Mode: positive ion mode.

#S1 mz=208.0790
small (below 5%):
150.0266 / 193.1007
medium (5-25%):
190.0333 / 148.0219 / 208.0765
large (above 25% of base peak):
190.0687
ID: Ion C11H14NOS+, likely [M+H]+ of C11H13NOS; structure open. Class: Benzothiazoles. Confidence 0.78. It comes off at 741 s.
Peaks:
  148.0219 C8H6NS+ loss of C3H8O
  190.0687 C11H12NS+ loss of H2O
  208.0765 C11H14NOS+ (precursor)

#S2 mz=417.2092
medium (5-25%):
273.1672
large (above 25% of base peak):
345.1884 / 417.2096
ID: Ion C18H34NaO9+, likely [M+Na]+ of C18H34O9; structure open. Confidence 0.88. It comes off at 612 s.
Chance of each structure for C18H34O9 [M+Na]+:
  C=CCOCCOCCOCCOCCOCCOCCOCCC(=O)O, p=18%
  something else, p=82%
Peaks:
  273.1672 C12H26NaO5+
  345.1884 C15H30NaO7+ loss of C3H4O2
  417.2096 C18H34NaO9+ (precursor)

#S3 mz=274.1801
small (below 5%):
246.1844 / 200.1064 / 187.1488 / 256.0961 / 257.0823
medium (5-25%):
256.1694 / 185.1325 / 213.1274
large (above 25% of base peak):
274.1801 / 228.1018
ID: Tentative composition C17H24NO2+. Confidence 0.86. It comes off at 647 s.
Chance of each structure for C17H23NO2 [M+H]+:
  Magellaninone, CC1=CC(=O)C23CC4CN(C)CCC4C2C(=O)CC3C1, p=13%
  something else, p=87%
Peaks:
  185.1325 C14H17+ loss of C3H7NO2
  187.1488 C14H19+ loss of C3H5NO2
  200.1064 C13H14NO+ loss of C4H10O
  213.1274 C15H17O+ loss of C2H7NO
  246.1844 C16H24NO+ loss of CO
  256.1694 C17H22NO+ loss of H2O
  274.1801 C17H24NO2+ (precursor)

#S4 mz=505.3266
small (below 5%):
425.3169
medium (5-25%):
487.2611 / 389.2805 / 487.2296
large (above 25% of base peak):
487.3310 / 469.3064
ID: The ion is C28H45N2O6+. A better scan would help confirm this. Much of the strong signal is not assigned to this ion. It comes off at 630 s.

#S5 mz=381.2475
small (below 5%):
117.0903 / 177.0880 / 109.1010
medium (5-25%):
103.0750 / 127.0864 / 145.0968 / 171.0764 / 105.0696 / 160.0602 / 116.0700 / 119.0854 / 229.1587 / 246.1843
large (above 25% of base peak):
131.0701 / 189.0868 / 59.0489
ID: Tentative composition C18H37O8+. Confidence 0.68. It comes off at 619 s.
Chance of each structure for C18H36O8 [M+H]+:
  CC(O)COC(C)COC(C)COC(C)COC(C)COC(C)C(=O)O (in silico), p=15%
  CC(O)COC(C)COC(C)COC(C)C(=O)OC(C)COC(C)CO, p=5%
  something else, p=80%
Peaks:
  59.0489 C3H7O+
  103.0750 C5H11O2+
  105.0696 C8H9+
  109.1010 C8H13+
  117.0903 C6H13O2+
  119.0854 C9H11+
  131.0701 C6H11O3+

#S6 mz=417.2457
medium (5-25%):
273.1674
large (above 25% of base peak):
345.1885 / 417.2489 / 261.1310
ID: Formula candidates: C19H38NaO8+ (score 0.61, explains 80%); C25H37O3S+ (score 0.32, explains 80%). If right, neutral C19H38O8, [M+Na]+. Under C19H38NaO8+: main product ions: 345.1885 C15H30NaO7+, 273.1674 C12H26NaO5+, 261.1310 C10H22NaO6+. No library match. It comes off at 669 s.

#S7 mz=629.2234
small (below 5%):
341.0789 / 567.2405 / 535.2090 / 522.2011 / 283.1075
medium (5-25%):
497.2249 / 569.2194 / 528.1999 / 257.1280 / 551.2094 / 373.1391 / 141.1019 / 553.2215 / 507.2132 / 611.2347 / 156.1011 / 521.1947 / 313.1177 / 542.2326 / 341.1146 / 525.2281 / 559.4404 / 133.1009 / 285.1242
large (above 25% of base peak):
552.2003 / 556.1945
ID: Small ions: 141.1019 C7H13N2O+, 133.1009 C10H13+. Formula candidates: C25H37N6O11S+ (score 0.09, explains 86%). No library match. It comes off at 747 s.

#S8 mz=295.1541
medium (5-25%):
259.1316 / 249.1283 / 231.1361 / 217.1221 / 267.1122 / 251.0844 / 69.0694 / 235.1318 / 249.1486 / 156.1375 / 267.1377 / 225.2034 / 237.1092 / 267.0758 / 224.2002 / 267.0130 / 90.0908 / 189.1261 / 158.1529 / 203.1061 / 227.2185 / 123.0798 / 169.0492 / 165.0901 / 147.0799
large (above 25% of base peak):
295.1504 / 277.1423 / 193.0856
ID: Mass differences fit CH2O2 to 249.1486. Small ions: 147.0799 C10H11O+, 90.0908 C4H12NO+, 69.0694 C5H9+. No confident formula. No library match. It comes off at 512 s.

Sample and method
Source given for the study: environmental samples
MS platform: Q Exactive
Preparation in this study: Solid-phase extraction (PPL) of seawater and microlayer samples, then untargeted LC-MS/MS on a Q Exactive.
Sample: material: total organic matter; extract: solid-phase extraction (PPL); setting: seaspray mesocosm
Dataset: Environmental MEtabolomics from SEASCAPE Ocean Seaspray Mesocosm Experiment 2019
